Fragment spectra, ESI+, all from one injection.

add_spectrum(id="F1", selectedIonMz=317.2685, charge="1+", ions=[(55.0545, 33, "C4H7+"), (57.0700, 25, "C4H9+"), (67.0544, 27, "C5H7+"), (69.0700, 72, "C5H9+"), (81.0705, 47, "C6H9+"), (83.0860, 76, "C6H11+"), (95.0856, 46, "C7H11+"), (97.1013, 95, "C7H13+"), (107.0853, 17, "C8H11+"), (109.1009, 27, "C8H13+"), (111.1169, 42, "C8H15+"), (119.0852, 20, "C9H11+ loss of C9H26O4"), (121.1011, 23, "C9H13+ loss of C9H24O4"), (123.1169, 16, "C9H15+ loss of C9H22O4"), (133.1010, 14, "C10H13+ loss of C8H24O4"), (135.1165, 19, "C10H15+ loss of C8H22O4"), (147.1164, 18, "C11H15+ loss of C7H22O4"), (149.1326, 23, "C11H17+ loss of C7H20O4"), (163.1480, 15, "C12H19+ loss of C6H18O4"), (245.2257, 53, "C18H29+ loss of H8O4"), (263.2368, 100, "C18H31O+ loss of 3 H2O"), (281.2475, 99, "C18H33O2+ loss of 2 H2O")])
Annotation: Tentatively 9,10-Dihydroxystearic acid, CCCCCCCCC(O)C(O)CCCCCCCC(=O)O or a related isomer (C18H36O4, [M+H]+). Estimated probability 0.57. Observed at 15.2 min. CE 30.
Candidates for C18H36O4 [M+H]+, with the chance of each: 9,10-Dihydroxystearic acid, CCCCCCCCC(O)C(O)CCCCCCCC(=O)O: 44%; 9,18-dihydroxyoctadecanoic acid, O=C(O)CCCCCCCC(O)CCCCCCCCCO: 7%; 8,11-dihydroxyoctadecanoic acid, CCCCCCCC(O)CCC(O)CCCCCCC(=O)O: 3%; not listed: 46%

add_spectrum(id="F2", selectedIonMz=386.2899, charge="1+", ions=[(60.0809, 6, "C3H10N+"), (67.0544, 6, "C5H7+"), (81.0703, 8, "C6H9+"), (83.0860, 5, "C6H11+"), (95.0857, 21, "C7H11+"), (105.0697, 5, "C8H9+"), (107.9665, 3), (109.1012, 15, "C8H13+"), (111.8705, 3), (123.1166, 4, "C9H15+"), (165.1637, 5, "C12H21+"), (183.1743, 4, "C12H23O+"), (207.0515, 4), (340.1100, 4), (356.4411, 3), (361.0534, 4), (386.2900, 100, "C21H40NO5+ precursor")])
Annotation: Tentatively the lipid CAR 14:1;O (C21H39NO5, [M+H]+). Estimated probability 0.50. Observed at 15.3 min. CE 30.

add_spectrum(id="F3", selectedIonMz=471.3469, charge="1+", ions=[(81.0705, 34, "C6H9+"), (93.0699, 40, "C7H9+"), (95.0856, 68, "C7H11+"), (107.0852, 36, "C8H11+"), (109.1013, 56, "C8H13+"), (121.1007, 41, "C9H13+"), (133.1012, 31, "C10H13+"), (135.1168, 35, "C10H15+"), (147.1176, 34, "C11H15+"), (159.1173, 48, "C12H15+"), (175.1486, 44, "C13H19+"), (187.1493, 50), (197.1040, 28), (201.1631, 49, "C15H21+"), (203.1792, 40, "C15H23+"), (208.0883, 33, "C15H12O+•"), (219.1408, 38), (233.1543, 45, "C15H21O2+"), (336.1730, 30), (441.3353, 29, "C29H45O3+ loss of CH2O"), (453.3346, 100), (471.3484, 46, "C30H47O4+ precursor")])
Annotation: Ion C30H47O4+, likely [M+H]+ of C30H46O4; structure open. Likely class: Prenol lipids. Estimated probability 0.91. Observed at 15.4 min. CE 30.
Candidates for C30H46O4 [M+H]+, with the chance of each: Gypsogenin, CC1(C)CCC2(C(=O)O)CCC3(C)C(=CCC4C5(C)CCC(O)C(C)(C=O)C5CCC43C)C2C1: 23%; C=C(C)C1CCC2(C(=O)O)CCC3(C)C(CCC4C5(C)CCC(=O)C(C)(CO)C5CCC43C)C12: 5%; 3beta-3,24-Dihydroxy-9(11),12-oleanadien-30-oic acid, CC1(C(=O)O)CCC2(C)CCC3(C)C(=CC=C4C5(C)CCC(O)C(C)(CO)C5CCC43C)C2C1: 4%; not listed: 68%

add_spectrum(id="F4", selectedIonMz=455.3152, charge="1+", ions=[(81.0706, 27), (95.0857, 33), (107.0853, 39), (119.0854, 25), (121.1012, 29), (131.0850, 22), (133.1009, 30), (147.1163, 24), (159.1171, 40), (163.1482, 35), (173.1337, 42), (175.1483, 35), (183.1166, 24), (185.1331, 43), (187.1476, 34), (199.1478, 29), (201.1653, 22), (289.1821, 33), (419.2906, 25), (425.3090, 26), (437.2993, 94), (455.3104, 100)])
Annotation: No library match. Formula: undetermined. Small ions: 163.1482 C12H19+, 159.1171 C12H15+, 133.1009 C10H13+, 121.1012 C9H13+, 119.0854 C9H11+, 107.0853 C8H11+, 95.0857 C7H11+. Observed at 15.5 min. CE 30.

add_spectrum(id="F5", selectedIonMz=101.0962, ions=[(55.0546, 100, "C4H7+ loss of C2H6O"), (56.9650, 30), (57.0701, 15, "C4H9+ loss of C2H4O"), (59.0493, 55, "C3H7O+ loss of C3H6"), (59.0606, 13), (59.9303, 16), (70.0127, 16), (82.8777, 12), (83.0861, 92, "C6H11+ loss of H2O"), (101.0960, 31, "C6H13O+ precursor")])
Annotation: Ion C6H13O+, likely [M+H]+ of C6H12O; structure open. Estimated probability 0.87. Observed at 15.5 min. CE 30.
Candidates for C6H12O [M+H]+, with the chance of each: Ethyl isopropyl ketone, CCC(=O)C(C)C: 12%; Methyl isobutyl ketone, CC(=O)CC(C)C: 3%; not listed: 85%

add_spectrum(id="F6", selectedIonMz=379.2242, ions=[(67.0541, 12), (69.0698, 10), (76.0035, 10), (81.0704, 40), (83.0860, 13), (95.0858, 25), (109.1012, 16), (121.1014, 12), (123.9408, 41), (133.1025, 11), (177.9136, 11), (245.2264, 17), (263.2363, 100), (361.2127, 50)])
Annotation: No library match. Formula: undetermined. Mass differences fit H2O to 361.2127. Small ions: 121.1014 C9H13+, 109.1012 C8H13+, 95.0858 C7H11+, 83.0860 C6H11+, 81.0704 C6H9+, 69.0698 C5H9+, 67.0541 C5H7+. Observed at 15.6 min. CE 30.

add_spectrum(id="F7", selectedIonMz=179.1431, charge="1+", ions=[(81.0703, 6, "C6H9+ loss of C6H10O"), (95.0496, 11, "C6H7O+ loss of C6H12"), (95.0857, 6, "C7H11+ loss of C5H8O"), (104.8729, 2), (109.0648, 11, "C7H9O+ loss of C5H10"), (109.1005, 2, "C8H13+ loss of C4H6O"), (109.9689, 4), (119.0854, 3, "C9H11+ loss of C3H8O"), (123.0804, 4, "C8H11O+ loss of C4H8"), (133.1014, 3, "C10H13+ loss of C2H6O"), (137.0957, 5, "C9H13O+ loss of C3H6"), (155.9746, 6), (161.1321, 2, "C12H17+ loss of H2O"), (179.1431, 100, "C12H19O+ precursor")])
Annotation: Ion C12H19O+, likely [M+H]+ of C12H18O; structure open. Estimated probability 0.82. Observed at 15.8 min. CE 30.

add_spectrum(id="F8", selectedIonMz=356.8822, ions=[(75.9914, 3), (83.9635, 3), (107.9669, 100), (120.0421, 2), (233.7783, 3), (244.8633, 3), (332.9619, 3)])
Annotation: Reads as inorganic or metal-containing ion. Estimated probability 0.65. Observed at 16.3 min. CE 30.

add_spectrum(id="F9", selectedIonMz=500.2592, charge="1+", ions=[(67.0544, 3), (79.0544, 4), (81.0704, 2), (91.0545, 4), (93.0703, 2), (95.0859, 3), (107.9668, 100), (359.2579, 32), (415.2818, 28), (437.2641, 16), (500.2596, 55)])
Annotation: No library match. Candidate ion formulas, none certain: C25H43NO5PS+, score 0.48. Observed at 16.5 min. CE 30.

add_spectrum(id="F10", selectedIonMz=415.2815, charge="1+", ions=[(119.0856, 5, "C9H11+"), (171.1545, 1), (365.3493, 1), (397.2611, 1), (415.2818, 100, "C24H40NaO4+ precursor")])
Annotation: [M+Na]+ of C24H40O4; probably ChenoDeoxyCholic acid, CC(CCC(=O)O)C1CCC2C3C(O)CC4CC(O)CCC4(C)C3CCC12C or a near isomer. Likely class: Steroids and steroid derivatives. This ion alone may not settle the call. Estimated probability 0.89. Observed at 16.6 min. CE 30.

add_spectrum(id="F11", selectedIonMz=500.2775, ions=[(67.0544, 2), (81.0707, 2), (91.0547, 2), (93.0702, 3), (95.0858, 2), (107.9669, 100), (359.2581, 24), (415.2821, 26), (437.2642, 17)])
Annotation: Tentative composition C25H43NO7P+. The call may need more than this one scan. The spectrum may be mixed. Observed at 16.6 min. CE 30.

add_spectrum(id="F12", selectedIonMz=285.2423, charge="1+", ions=[(57.0337, 9, "C3H5O+"), (57.0702, 24, "C4H9+"), (67.0276, 2), (67.0542, 7, "C5H7+"), (69.0698, 5, "C5H9+"), (71.0856, 19, "C5H11+"), (81.0705, 5, "C6H9+"), (83.0860, 5, "C6H11+"), (85.1015, 9, "C6H13+"), (95.0859, 12, "C7H11+ loss of C10H22O3"), (113.0592, 3, "C6H9O2+ loss of C11H24O"), (123.1170, 4, "C9H15+ loss of C8H18O3"), (229.2163, 4, "C14H29O2+ loss of C3H4O"), (241.2716, 13), (285.2430, 100, "C17H33O3+ precursor")])
Annotation: Tentatively the lipid MG 14:0 (C17H34O4, [M+H-H2O]+). Estimated probability 0.64. Observed at 17.0 min. CE 30.

add_spectrum(id="F13", selectedIonMz=221.1536, charge="1+", ions=[(57.0702, 100, "C4H9+ from *C(C)(C)C"), (90.9770, 7), (92.1112, 3), (128.0108, 3), (137.0598, 8, "C8H9O2+ loss of C6H12"), (137.0963, 4), (151.0763, 4, "C9H11O2+ loss of C5H10"), (165.0913, 21, "C10H13O2+ from *C1=CC(=O)C=C(C(C)(C)C)C1=O"), (221.1537, 21, "C14H21O2+ precursor")])
Annotation: [M+H]+ of C14H20O2, probably 2,6-Di-tert-butyl-1,4-benzoquinone, CC(C)(C)C1=CC(=O)C=C(C(C)(C)C)C1=O. Likely class: Prenol lipids. Estimated probability 0.81. Observed at 17.2 min. CE 30.
Candidates for C14H20O2 [M+H]+, with the chance of each: 2,6-Di-tert-butyl-1,4-benzoquinone, CC(C)(C)C1=CC(=O)C=C(C(C)(C)C)C1=O: 81%; CC(C)(C)C1=CC(=O)C(C(C)(C)C)=CC1=O: 8%; not listed: 11%

add_spectrum(id="F14", selectedIonMz=512.5034, charge="1+", ions=[(56.9427, 3), (75.0630, 3), (107.9670, 6), (256.2636, 39, "C16H34NO+"), (283.2633, 32, "C18H35O2+"), (411.9082, 4), (512.5042, 100, "C32H66NO3+ precursor")])
Annotation: Tentative composition C32H66NO3+. Estimated probability 0.66. Observed at 17.6 min. CE 30.

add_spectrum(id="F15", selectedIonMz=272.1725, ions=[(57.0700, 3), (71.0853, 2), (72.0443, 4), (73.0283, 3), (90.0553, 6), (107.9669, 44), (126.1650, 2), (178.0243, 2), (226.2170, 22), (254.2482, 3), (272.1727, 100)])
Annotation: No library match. Formula: undetermined. Small ions: 72.0443 C3H6NO+, 71.0853 C5H11+, 57.0700 C4H9+. The spectrum may be mixed. Observed at 17.7 min. CE 30.

add_spectrum(id="F16", selectedIonMz=396.3319, ions=[(57.0701, 20, "C4H9+"), (71.0855, 24, "C5H11+"), (85.1016, 22, "C6H13+"), (89.0601, 84, "C4H9O2+"), (107.9669, 16), (133.0859, 46, "C6H13O3+"), (239.1502, 24), (313.8103, 9), (379.3055, 100, "C20H43O6+ loss of NH3")])
Annotation: Tentatively 2-[2-[2-[2-(2-decoxyethoxy)ethoxy]ethoxy]ethoxy]ethanol, CCCCCCCCCCOCCOCCOCCOCCOCCO or a related isomer (C20H42O6, [M+NH4]+). Estimated probability 0.50. Observed at 17.8 min. CE 30.
Candidates for C20H42O6 [M+NH4]+, with the chance of each: 2-[2-[2-[2-(2-decoxyethoxy)ethoxy]ethoxy]ethoxy]ethanol, CCCCCCCCCCOCCOCCOCCOCCOCCO: 50%; CCCCC(C)CCCCOCCOCCOCCOCCOCCO: 6%; CCCCCCC(C)CCOCCOCCOCCOCCOCCO: 5%; CC(C)CCCCCCCOCCOCCOCCOCCOCCO: 4%; CCCCCC(C)CCCOCCOCCOCCOCCOCCO: 4%; not listed: 31%

add_spectrum(id="F17", selectedIonMz=313.2736, ions=[(55.0543, 2, "C4H7+"), (57.0337, 7, "C3H5O+"), (57.0701, 22, "C4H9+"), (67.0542, 3, "C5H7+"), (69.0699, 3, "C5H9+"), (71.0856, 13, "C5H11+"), (75.1020, 2), (81.0703, 4, "C6H9+"), (83.0861, 5, "C6H11+"), (85.1016, 8, "C6H13+"), (95.0861, 8, "C7H11+"), (95.0917, 2), (97.1013, 3, "C7H13+"), (107.9668, 10), (109.1010, 4, "C8H13+"), (123.1167, 2, "C9H15+ loss of C10H22O3"), (239.2368, 3, "C16H31O+ loss of C3H6O2"), (257.2461, 4), (313.2740, 100, "C19H37O3+ precursor")])
Annotation: Likely the lipid MG 16:0 (C19H38O4, [M+H-H2O]+). Estimated probability 0.83. Observed at 19.2 min. CE 30.

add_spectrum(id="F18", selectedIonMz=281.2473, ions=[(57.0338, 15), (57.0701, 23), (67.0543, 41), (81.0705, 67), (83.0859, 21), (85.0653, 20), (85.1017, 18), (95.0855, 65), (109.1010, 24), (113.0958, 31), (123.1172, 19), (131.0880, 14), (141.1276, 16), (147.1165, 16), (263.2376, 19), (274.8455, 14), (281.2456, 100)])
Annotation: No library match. Formula: undetermined. Mass differences fit H2O to 263.2376. Small ions: 141.1276 C9H17O+, 123.1172 C9H15+, 113.0958 C7H13O+, 109.1010 C8H13+, 95.0855 C7H11+, 85.1017 C6H13+, 85.0653 C5H9O+, 83.0859 C6H11+, 67.0543 C5H7+, 57.0701 C4H9+, 57.0338 C3H5O+. Observed at 19.6 min. CE 30.

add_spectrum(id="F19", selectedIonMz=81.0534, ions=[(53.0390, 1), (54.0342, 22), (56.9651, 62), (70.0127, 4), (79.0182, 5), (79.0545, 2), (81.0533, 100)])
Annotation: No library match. Formula: undetermined. The spectrum may be mixed. Observed at 19.7 min. CE 30.

add_spectrum(id="F20", selectedIonMz=780.6343, charge="1+", ions=[(60.0810, 9, "C3H10N+"), (86.0967, 6, "C5H12N+"), (104.1072, 100, "C5H14NO+"), (132.1019, 21, "C6H14NO2+"), (158.1263, 4), (208.9307, 13), (237.1626, 4), (282.1092, 5), (295.8255, 5), (426.2929, 5), (434.8564, 5), (452.8583, 5), (506.7901, 4), (658.1006, 5), (780.6365, 96, "C46H86NO8+ precursor")])
Annotation: Ion C46H86NO8+, likely [M]+ of C46H86NO8; structure open. Estimated probability 0.86. Observed at 20.4 min. CE 30.

add_spectrum(id="F21", selectedIonMz=679.5383, charge="1+", ions=[(60.0446, 3), (69.0698, 3), (81.0703, 4, "C6H9+"), (83.0858, 2), (84.0447, 3), (95.0858, 3), (109.1010, 2), (194.1392, 2), (294.2791, 5, "C19H36NO+"), (312.2900, 8, "C19H38NO2+"), (520.5103, 7, "C34H66NO2+ loss of C2H10NO5P"), (538.5198, 100, "C34H68NO3+ loss of C2H8NO4P")])
Annotation: Likely the lipid PE-Cer 34:0;O3 (C36H75N2O7P, [M+H]+). Estimated probability 0.71. Observed at 20.7 min. CE 30.

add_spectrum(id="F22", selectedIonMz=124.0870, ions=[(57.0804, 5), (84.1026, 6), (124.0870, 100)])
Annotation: Composition C6H10N3+; not identified further. This ion alone may not settle the call. Observed at 21.0 min. CE 30.

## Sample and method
Mass spectrometer: Thermo Q Exactive Orbitrap
Preparation in this study: Intestinal contents lysed in acetonitrile/methanol/ammonium bicarbonate, proteins precipitated with methanol, dried and reconstituted; RPLC positive mode on Hypersil Gold C18, Q Exactive HF Orbitrap, 30 min gradient.
Sample: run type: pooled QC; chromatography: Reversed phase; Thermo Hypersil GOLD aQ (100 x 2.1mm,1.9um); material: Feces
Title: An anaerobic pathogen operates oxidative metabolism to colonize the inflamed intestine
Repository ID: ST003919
